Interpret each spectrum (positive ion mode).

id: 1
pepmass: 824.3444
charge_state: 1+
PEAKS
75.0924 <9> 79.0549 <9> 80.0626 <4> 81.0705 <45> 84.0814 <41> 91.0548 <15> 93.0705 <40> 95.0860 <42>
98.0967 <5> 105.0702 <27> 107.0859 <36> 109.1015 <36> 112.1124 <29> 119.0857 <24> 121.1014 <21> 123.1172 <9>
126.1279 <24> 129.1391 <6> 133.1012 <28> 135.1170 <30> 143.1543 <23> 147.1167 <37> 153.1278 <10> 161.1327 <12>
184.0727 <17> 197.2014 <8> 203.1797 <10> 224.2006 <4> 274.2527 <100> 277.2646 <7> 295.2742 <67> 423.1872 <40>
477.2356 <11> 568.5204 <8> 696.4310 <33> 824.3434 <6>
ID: By mass alone: 161.1327 C12H17+, 153.1278 C10H17O+, 143.1543 C8H19N2+, 135.1170 C10H15+, 129.1391 C7H17N2+, 126.1279 C8H16N+, 123.1172 C9H15+, 121.1014 C9H13+, 119.0857 C9H11+, 112.1124 C7H14N+, 109.1015 C8H13+, 107.0859 C8H11+, 105.0702 C8H9+, 98.0967 C6H12N+, 95.0860 C7H11+, 93.0705 C7H9+, 91.0548 C7H7+, 84.0814 C5H10N+, 81.0705 C6H9+, 79.0549 C6H7+, 75.0924 C3H11N2+. Retention 8.4 min.

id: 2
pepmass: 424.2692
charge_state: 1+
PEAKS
81.0705 <16> [C6H9+] 91.0549 <7> [C7H7+] 93.0705 <13> [C7H9+] 95.0498 <7> [C6H7O+] 95.0862 <17> [C7H11+] 99.0447 <21> [C5H7O2+] 101.0603 <8> [C5H9O2+] 105.0702 <12> [C8H9+]
107.0862 <14> [C8H11+] 109.0653 <6> [C7H9O+] 109.1016 <17> [C8H13+] 119.0858 <10> [C9H11+] 121.1017 <11> [C9H13+] 123.0809 <8> [C8H11O+] 123.1175 <9> [C9H15+] 131.0860 <7> [C10H11+]
133.1013 <18> 135.0806 <11> [C9H11O+] 135.1172 <8> [C10H15+] 137.0964 <6> [C9H13O+] 145.1015 <7> [C11H13+] 147.1166 <7> [C11H15+] 149.0965 <10> [C10H13O+] 155.1067 <6> [C9H15O2+]
157.1014 <9> [C12H13+] 159.1169 <8> [C12H15+] 183.1018 <35> [C10H15O3+] 185.1327 <6> [C14H17+] 197.1329 <7> [C15H17+] 199.1695 <25> [C12H23O2+] 221.1175 <8> [C13H17O3+] 243.1372 <6>
327.1427 <7> 343.2003 <8> 383.2045 <100> 407.2420 <7>
ID: Ion C23H38NO6+, likely [M+NH4]+ of C23H34O6; structure open. Retention 10.5 min.

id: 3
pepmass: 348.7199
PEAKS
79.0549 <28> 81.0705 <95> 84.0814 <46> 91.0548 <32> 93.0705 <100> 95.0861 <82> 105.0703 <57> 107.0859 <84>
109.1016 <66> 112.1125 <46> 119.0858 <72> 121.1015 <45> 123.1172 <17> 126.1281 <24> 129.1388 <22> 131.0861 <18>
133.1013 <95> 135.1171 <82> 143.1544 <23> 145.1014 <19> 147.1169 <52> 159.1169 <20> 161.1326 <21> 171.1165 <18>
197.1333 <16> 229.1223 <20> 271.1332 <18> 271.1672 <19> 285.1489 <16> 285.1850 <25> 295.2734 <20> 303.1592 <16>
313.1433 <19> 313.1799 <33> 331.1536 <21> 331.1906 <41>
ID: By mass alone: 147.1169 C11H15+, 145.1014 C11H13+, 143.1544 C8H19N2+, 135.1171 C10H15+, 131.0861 C10H11+, 129.1388 C7H17N2+, 126.1281 C8H16N+, 123.1172 C9H15+, 121.1015 C9H13+, 119.0858 C9H11+, 112.1125 C7H14N+, 109.1016 C8H13+, 107.0859 C8H11+, 105.0703 C8H9+, 95.0861 C7H11+, 93.0705 C7H9+, 91.0548 C7H7+, 84.0814 C5H10N+, 81.0705 C6H9+, 79.0549 C6H7+. Retention 8.5 min.

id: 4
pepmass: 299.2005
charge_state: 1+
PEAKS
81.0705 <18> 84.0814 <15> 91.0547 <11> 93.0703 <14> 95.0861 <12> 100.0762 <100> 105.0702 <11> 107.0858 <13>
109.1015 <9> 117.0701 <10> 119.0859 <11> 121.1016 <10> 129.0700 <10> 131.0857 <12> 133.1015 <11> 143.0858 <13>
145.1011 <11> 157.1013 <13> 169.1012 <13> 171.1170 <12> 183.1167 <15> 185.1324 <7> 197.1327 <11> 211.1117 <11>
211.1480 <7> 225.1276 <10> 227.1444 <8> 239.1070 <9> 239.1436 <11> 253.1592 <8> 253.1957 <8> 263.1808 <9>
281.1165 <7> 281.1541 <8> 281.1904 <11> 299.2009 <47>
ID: Losses from the precursor: H2O to 281.1904. By mass alone: 171.1170 C13H15+, 157.1013 C12H13+, 143.0858 C11H11+, 131.0857 C10H11+, 129.0700 C10H9+, 121.1016 C9H13+, 119.0859 C9H11+, 117.0701 C9H9+, 109.1015 C8H13+, 107.0858 C8H11+, 105.0702 C8H9+, 95.0861 C7H11+, 93.0703 C7H9+, 91.0547 C7H7+, 84.0814 C5H10N+, 81.0705 C6H9+. Retention 9.3 min.

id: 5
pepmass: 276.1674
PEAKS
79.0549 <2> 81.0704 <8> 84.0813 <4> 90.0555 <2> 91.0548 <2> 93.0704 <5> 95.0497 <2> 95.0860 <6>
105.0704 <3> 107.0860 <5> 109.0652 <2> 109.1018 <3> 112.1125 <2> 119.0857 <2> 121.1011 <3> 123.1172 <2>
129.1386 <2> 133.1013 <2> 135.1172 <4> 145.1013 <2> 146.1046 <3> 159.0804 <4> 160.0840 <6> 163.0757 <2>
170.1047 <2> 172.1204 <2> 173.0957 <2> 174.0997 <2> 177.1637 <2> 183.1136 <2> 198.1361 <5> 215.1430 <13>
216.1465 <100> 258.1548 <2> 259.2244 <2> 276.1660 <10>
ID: The ion is C17H23O3+. The selected precursor is its M+1 isotope peak. Retention 8.6 min.

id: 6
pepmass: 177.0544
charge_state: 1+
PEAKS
88.9690 <5> 90.9482 <3> 107.9507 <4> 114.9720 <1> 121.0288 <5> [C7H5O2+] 125.9612 <3> 128.9510 <25> 131.0856 <1>
135.0918 <1> 135.9455 <11> 146.9614 <12> 149.0234 <100> [C8H5O3+] 153.9371 <2> 153.9560 <4> 158.9612 <2> 159.0805 <2>
177.0538 <2> [precursor]
ID: Tentatively Monoethyl phthalate, CCOC(=O)c1ccccc1C(=O)O (C10H10O4, [M+H-H2O]+). Retention 13.5 min.
Ranked candidates for C10H10O4 [M+H-H2O]+: Monoethyl phthalate, CCOC(=O)c1ccccc1C(=O)O, p=0.56 | something else, p=0.44

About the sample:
Source given for the study: environmental samples
MS platform: Q Exactive
Preparation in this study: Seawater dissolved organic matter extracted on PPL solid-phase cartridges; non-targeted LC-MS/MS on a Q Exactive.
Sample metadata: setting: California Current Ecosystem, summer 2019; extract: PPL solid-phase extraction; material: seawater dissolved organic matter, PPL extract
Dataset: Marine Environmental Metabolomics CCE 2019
